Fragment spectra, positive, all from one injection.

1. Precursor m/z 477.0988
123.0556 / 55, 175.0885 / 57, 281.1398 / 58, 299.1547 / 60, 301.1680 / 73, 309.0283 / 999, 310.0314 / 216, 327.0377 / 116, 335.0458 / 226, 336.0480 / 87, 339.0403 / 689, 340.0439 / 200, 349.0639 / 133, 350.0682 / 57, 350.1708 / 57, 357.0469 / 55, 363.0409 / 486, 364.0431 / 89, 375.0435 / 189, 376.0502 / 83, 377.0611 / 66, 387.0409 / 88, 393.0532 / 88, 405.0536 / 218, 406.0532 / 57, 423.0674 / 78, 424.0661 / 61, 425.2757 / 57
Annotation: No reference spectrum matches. Ranked ion formulas (unconfirmed): C14H23N4NaO11P+, score 0.24. Small ions: 123.0556 C6H7N2O+. RT 168 s.

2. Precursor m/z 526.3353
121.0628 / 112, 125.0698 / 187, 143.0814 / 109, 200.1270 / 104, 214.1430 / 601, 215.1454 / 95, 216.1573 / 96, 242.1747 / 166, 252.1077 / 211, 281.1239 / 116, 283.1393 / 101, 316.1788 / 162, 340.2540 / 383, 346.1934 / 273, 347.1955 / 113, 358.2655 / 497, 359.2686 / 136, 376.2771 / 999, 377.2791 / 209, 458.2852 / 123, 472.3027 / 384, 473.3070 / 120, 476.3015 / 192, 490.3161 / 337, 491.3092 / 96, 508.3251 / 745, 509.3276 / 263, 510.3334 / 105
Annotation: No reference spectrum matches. No formula scored well. Precursor loses 3 H2O to 472.3027. Small ions: 143.0814 C6H11N2O2+. RT 169 s.

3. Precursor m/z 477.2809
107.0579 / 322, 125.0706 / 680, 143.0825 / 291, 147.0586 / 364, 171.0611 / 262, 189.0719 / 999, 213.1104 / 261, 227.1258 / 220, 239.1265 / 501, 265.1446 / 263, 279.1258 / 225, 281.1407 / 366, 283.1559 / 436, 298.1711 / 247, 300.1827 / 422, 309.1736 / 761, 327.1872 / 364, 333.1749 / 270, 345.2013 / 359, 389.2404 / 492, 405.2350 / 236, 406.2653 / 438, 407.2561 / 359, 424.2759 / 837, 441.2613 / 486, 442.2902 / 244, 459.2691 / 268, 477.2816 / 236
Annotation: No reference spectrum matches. No formula scored well. Precursor loses H2O to 459.2691. Small ions: 125.0706 C6H9N2O+. RT 172 s.

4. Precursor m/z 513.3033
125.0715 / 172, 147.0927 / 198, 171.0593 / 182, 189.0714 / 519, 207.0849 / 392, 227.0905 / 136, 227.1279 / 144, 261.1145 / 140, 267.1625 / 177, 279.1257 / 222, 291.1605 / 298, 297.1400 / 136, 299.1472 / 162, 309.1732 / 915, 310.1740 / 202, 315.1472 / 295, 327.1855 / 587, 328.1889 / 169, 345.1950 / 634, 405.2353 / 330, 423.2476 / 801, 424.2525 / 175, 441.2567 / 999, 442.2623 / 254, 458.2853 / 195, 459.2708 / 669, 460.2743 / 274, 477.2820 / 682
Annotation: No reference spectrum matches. No formula scored well. Precursor loses 2 H2O to 477.2820, 3 H2O to 459.2708. RT 172 s.

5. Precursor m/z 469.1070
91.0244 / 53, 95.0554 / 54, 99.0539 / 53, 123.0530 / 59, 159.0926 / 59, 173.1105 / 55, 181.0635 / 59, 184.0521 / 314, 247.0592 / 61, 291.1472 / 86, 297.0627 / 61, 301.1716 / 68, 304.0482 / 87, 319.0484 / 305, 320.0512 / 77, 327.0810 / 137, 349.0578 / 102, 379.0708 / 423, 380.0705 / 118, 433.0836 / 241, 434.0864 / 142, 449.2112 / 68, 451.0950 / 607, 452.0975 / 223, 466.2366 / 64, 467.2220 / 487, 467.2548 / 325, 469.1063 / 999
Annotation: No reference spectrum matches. No formula scored well. Precursor loses H2O to 451.0950. RT 179 s.

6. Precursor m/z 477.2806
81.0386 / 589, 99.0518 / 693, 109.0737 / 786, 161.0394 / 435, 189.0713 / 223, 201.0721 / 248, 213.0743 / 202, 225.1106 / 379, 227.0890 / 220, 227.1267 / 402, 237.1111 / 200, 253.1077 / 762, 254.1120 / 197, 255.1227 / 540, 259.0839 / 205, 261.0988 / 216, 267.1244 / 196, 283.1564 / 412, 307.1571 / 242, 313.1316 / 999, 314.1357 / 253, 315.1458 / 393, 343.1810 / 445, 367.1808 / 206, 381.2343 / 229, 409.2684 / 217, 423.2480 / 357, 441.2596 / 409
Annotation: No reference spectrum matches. No formula scored well. Precursor loses 2 H2O to 441.2596, 3 H2O to 423.2480. RT 194 s.

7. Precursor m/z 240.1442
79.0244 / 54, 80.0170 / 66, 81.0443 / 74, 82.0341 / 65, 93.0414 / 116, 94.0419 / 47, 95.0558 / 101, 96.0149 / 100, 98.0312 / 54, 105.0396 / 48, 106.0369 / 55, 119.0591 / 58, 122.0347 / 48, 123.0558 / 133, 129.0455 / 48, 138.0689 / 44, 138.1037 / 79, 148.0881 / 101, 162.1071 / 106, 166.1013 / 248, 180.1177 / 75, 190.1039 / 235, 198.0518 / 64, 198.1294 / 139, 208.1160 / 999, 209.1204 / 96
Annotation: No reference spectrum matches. No formula scored well. Small ions: 123.0558 C6H7N2O+, 81.0443 C4H5N2+. RT 205 s.

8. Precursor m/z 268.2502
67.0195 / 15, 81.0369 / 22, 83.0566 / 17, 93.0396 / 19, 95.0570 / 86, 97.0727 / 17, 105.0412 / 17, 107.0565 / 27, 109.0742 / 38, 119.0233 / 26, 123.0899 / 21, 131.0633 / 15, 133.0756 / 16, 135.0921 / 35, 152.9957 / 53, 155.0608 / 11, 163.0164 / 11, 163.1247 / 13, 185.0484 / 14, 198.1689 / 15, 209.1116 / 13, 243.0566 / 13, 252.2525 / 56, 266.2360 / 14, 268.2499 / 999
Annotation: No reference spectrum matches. No formula scored well. RT 221 s.

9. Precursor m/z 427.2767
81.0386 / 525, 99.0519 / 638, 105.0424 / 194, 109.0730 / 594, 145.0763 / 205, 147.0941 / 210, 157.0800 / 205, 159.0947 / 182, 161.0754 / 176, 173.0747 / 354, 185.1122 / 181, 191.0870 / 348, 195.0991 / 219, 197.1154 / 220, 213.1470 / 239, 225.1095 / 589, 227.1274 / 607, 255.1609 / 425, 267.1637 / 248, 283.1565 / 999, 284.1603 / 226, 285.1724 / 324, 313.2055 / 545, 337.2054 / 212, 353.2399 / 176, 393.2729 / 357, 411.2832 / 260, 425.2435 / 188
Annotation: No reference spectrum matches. No formula scored well. Small ions: 145.0763 C9H9N2+. RT 222 s.

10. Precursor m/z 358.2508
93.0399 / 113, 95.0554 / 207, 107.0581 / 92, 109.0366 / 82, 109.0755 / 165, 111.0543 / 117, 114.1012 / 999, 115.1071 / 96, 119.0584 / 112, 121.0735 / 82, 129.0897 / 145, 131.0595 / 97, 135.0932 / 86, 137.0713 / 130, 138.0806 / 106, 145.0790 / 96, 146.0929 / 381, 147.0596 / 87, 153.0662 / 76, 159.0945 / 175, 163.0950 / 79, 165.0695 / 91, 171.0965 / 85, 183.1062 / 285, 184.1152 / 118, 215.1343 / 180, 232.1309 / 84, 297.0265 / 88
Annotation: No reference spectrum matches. No formula scored well. Small ions: 153.0662 C7H9N2O2+, 146.0929 C5H12N3O2+, 137.0713 C7H9N2O+, 109.0755 C6H9N2+. RT 241 s.

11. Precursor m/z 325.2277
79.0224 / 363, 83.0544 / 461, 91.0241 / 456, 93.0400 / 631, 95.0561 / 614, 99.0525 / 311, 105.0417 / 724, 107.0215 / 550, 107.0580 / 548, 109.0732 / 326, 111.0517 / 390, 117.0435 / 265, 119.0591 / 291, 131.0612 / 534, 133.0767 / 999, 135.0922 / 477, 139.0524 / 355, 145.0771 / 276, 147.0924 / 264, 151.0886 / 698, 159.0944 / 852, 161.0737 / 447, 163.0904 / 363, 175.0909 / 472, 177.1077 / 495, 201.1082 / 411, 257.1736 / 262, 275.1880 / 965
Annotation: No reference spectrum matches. No formula scored well. Small ions: 135.0922 C8H11N2+. RT 297 s.

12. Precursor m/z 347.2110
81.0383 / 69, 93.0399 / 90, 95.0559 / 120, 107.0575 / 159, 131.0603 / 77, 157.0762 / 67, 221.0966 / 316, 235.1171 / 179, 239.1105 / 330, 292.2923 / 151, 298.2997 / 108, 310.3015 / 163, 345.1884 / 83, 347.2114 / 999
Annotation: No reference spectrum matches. No formula scored well. Small ions: 157.0762 C10H9N2+, 131.0603 C8H7N2+. RT 304 s.

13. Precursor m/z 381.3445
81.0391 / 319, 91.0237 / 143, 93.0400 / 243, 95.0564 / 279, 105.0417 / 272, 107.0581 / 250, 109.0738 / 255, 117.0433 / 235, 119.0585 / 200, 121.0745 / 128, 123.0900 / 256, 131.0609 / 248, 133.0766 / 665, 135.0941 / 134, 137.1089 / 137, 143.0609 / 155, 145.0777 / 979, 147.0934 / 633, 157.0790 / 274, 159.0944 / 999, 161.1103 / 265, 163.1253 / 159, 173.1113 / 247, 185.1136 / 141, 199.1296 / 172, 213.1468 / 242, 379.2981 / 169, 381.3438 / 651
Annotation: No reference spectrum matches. No formula scored well. RT 399 s.

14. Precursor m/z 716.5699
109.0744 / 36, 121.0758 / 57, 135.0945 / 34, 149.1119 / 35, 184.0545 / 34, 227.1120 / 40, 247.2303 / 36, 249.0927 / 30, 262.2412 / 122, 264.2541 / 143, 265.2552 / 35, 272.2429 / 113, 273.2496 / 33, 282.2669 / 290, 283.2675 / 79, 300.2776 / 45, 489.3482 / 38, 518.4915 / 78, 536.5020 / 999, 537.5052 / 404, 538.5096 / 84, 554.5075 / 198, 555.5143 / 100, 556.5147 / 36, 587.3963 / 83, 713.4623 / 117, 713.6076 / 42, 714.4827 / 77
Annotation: Composition C40H78NO9+; not identified further. RT 426 s.

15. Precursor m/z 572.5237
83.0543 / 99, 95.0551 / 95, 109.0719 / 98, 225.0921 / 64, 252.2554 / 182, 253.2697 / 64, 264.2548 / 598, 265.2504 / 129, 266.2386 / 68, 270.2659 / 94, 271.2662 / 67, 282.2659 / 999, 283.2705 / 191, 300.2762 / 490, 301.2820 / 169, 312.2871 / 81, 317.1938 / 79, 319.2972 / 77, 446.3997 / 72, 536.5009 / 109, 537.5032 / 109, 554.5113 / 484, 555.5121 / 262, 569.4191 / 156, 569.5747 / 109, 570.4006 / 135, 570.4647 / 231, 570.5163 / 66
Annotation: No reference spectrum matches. No formula scored well. Precursor loses H2O to 554.5113, 2 H2O to 536.5009. RT 448 s.

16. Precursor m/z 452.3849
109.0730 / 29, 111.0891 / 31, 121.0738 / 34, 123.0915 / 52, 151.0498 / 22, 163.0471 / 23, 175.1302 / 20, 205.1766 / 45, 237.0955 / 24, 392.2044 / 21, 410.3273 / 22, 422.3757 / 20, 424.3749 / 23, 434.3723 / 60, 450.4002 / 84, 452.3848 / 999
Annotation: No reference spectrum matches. No formula scored well. Small ions: 151.0498 C7H7N2O2+, 123.0915 C7H11N2+. RT 479 s.

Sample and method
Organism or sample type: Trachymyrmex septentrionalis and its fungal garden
Mass spectrometer: impact HD
Sample: chamber: bottom; extract: dichloromethane:methanol 2:1; material: fungus garden; latitude and longitude as deposited: 34.70 N, 78.62 W
Project: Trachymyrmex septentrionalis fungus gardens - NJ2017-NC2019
